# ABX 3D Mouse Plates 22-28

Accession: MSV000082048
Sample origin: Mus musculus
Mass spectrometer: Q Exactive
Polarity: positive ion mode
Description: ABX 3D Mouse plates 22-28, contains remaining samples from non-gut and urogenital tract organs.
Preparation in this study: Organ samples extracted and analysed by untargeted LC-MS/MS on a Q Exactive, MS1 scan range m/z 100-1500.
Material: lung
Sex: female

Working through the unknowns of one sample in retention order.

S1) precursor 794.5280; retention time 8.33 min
strong (>30%): 184.0731 146.9816 [C2H5NaO4P+] 86.0964 [C5H12N+]
medium (5-30%): 766.7454 611.4588 [C39H64O3P+ (C3H14NNaO6 lost)] 589.1874 583.8611 554.8613 376.0090 185.0762 124.9994 116.1165 95.0853 [C7H11+] 90.0455 81.0699 [C6H9+] 78.0131
Assignment: Ion formula probably C42H78NNaO9P+.

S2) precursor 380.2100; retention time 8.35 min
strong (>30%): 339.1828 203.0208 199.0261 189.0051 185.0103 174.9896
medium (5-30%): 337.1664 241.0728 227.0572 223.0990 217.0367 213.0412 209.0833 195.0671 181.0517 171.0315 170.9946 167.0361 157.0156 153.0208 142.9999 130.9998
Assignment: Reads as metal adduct ion.

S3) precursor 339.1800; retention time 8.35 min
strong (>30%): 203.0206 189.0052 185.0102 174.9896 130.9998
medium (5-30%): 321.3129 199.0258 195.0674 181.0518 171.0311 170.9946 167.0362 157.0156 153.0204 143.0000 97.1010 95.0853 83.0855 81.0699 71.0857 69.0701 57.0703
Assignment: Fragments with one fitting formula: 97.1010 C7H13+, 95.0853 C7H11+, 83.0855 C6H11+, 81.0699 C6H9+, 71.0857 C5H11+, 69.0701 C5H9+, 57.0703 C4H9+.

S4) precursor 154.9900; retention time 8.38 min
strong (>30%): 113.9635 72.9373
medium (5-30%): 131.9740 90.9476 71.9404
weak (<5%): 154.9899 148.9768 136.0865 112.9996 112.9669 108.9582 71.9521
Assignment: Reads as inorganic or metal-containing ion.

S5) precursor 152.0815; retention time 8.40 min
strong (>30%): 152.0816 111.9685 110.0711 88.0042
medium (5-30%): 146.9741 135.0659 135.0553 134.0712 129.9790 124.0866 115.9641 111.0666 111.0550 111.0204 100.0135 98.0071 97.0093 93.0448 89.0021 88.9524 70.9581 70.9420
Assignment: Ion formula probably C7H10N3O+.

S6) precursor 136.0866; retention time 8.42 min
strong (>30%): 136.0865 [C7H10N3+ (precursor)] 109.0758 [C6H9N2+ (HCN lost)] 94.8996
medium (5-30%): 118.9672 96.0679 95.0604 [C5H7N2+ (C2H3N lost)]
weak (<5%): 119.1318 119.0603 [C7H7N2+ (NH3 lost)] 116.9718 109.0099 94.0647 [C6H8N+ (CH2N2 lost)] 70.9421 58.0104
Assignment: Ion formula C7H10N3+; adduct and structure open. A better scan would help confirm this.

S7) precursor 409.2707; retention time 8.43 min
strong (>30%): 169.0255 [C4H10O5P+] 112.9995 [CH6O4P+]
medium (5-30%): 97.1010 [C7H13+] 83.0856 [C6H11+] 71.0858 [C5H11+] 69.0702 [C5H9+] 57.0702 [C4H9+] 57.0338 [C3H5O+]
weak (<5%): 285.2416 160.8097 109.8742
Assignment: Ion C20H42O6P+, likely [M+H]+ of C20H41O6P; structure open.
Ranked candidates for C20H41O6P [M+H]+: CCCCCCCCCCCCCCCC1OCC(COP(=O)(O)OC)O1 (in silico) (0.19) | something else (0.81)

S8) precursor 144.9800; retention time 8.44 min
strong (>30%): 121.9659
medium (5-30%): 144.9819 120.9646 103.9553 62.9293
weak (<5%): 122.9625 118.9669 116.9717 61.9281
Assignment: Reads as inorganic or metal-containing ion.

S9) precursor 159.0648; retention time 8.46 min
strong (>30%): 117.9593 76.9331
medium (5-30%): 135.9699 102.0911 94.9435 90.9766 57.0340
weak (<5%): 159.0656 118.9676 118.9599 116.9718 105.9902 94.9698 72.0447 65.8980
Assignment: Reads as inorganic or metal-containing ion.

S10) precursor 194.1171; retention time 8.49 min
strong (>30%): 194.1172 [C11H16NO2+ (precursor)] 135.0438 [C8H7O2+ (C3H9N lost)]
medium (5-30%): 58.0655 [C3H8N+ (C8H8O2 lost)]
weak (<5%): 148.9772 135.0915 130.9758 130.9662 112.9664 111.9680 107.0489 [C7H7O+ (C4H9NO lost)]
Assignment: [M]+ of C11H16NO2; best candidate, uncertain: (4-carboxyphenyl)methyl-trimethylazanium, C[N+](C)(C)Cc1ccc(C(=O)O)cc1.
Ranked candidates for C11H16NO2 [M]+: (4-carboxyphenyl)methyl-trimethylazanium, C[N+](C)(C)Cc1ccc(C(=O)O)cc1 (0.58) | (3-carboxyphenyl)methyl-trimethylazanium, C[N+](C)(C)Cc1cccc(C(=O)O)c1 (0.06) | something else (0.36)

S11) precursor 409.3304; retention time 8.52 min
strong (>30%): 169.0259 112.9998 85.1012 [C6H13+] 71.0858 [C5H11+] 57.0703 [C4H9+]
medium (5-30%): 386.2177 345.1923 261.1861 191.1062 [C12H15O2+] 177.0912 [C11H13O2+] 165.0906 [C10H13O2+] 163.0749 [C10H11O2+] 151.0750 [C9H11O2+] 97.1011 [C7H13+] 97.0872 95.0852 [C7H11+] 83.0858 [C6H11+] 69.0700 [C5H9+] 57.0338 [C3H5O+]
Assignment: Ion formula probably C25H45O4+. This ion alone may not settle the call.

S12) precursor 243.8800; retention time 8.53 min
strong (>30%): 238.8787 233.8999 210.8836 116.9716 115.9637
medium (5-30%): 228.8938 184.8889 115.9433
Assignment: Reads as inorganic or metal-containing ion.

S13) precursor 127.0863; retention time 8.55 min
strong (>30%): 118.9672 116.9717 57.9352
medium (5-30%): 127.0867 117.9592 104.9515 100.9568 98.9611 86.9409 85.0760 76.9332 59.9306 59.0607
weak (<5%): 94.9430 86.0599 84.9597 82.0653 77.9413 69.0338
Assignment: Ion C6H11N2O+, likely [M+H]+ of C6H10N2O; structure open. Much of the strong signal is not assigned to this ion.

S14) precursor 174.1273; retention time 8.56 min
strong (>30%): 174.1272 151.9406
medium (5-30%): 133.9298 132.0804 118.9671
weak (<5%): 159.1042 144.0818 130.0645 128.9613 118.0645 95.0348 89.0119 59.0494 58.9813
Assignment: Ion C12H16N+, likely [M+H]+ of C12H15N; structure open.

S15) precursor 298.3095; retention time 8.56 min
strong (>30%): 298.3100 [C19H40NO+ (precursor)]
weak (<5%): 266.0976 233.9005 116.1071 [C6H14NO+ (C13H26 lost)] 102.0913 [C5H12NO+ (C14H28 lost)] 71.0856 [C5H11+] 57.0701 [C4H9+]
Assignment: Ion C19H40NO+, likely [M+H]+ of C19H39NO; structure open.

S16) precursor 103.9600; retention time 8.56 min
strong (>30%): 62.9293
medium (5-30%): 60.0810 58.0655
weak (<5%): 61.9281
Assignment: Reads as inorganic or metal-containing ion. A better scan would help confirm this.

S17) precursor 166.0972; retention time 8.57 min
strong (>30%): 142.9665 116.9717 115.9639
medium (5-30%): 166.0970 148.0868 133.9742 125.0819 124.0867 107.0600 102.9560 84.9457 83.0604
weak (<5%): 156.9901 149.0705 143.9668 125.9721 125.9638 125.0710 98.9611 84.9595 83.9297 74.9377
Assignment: Ion formula probably C8H12N3O+. A better scan would help confirm this. Much of the strong signal is not assigned to this ion.

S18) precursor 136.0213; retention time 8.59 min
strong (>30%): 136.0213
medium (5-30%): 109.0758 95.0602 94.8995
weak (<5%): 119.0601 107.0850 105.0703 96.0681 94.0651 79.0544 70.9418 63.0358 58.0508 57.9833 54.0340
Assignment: Unassigned.

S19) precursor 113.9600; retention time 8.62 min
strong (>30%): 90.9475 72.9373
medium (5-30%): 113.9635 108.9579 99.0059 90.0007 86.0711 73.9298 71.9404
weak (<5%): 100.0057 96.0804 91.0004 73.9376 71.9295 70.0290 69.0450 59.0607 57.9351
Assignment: Reads as inorganic or metal-containing ion.

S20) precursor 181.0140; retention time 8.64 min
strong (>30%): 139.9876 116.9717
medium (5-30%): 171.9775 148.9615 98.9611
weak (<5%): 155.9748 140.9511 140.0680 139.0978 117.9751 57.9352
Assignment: Reads as inorganic or metal-containing ion.

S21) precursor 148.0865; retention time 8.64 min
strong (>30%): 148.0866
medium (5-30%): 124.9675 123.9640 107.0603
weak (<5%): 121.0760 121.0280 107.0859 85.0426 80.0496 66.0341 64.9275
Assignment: Ion formula C8H10N3+; adduct and structure open.

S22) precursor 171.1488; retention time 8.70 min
strong (>30%): 171.1489 [C9H19N2O+ (precursor)] 89.0708 [C3H9N2O+ (C6H10 lost)] 72.0445 [C3H6NO+ (C6H13N lost)]
medium (5-30%): 116.9718 83.0854 [C6H11+ (C3H8N2O lost)] 55.0547 [C4H7+ (C5H12N2O lost)]
weak (<5%): 148.9767 147.8789 140.9314 124.0486 121.9565
Assignment: Ion C9H19N2O+, likely [M+H]+ of C9H18N2O; structure open.
Ranked candidates for C9H18N2O [M+H]+: 3-Cyclohexyl-1,1-dimethylurea, CN(C)C(=O)NC1CCCCC1 (0.19) | something else (0.81)
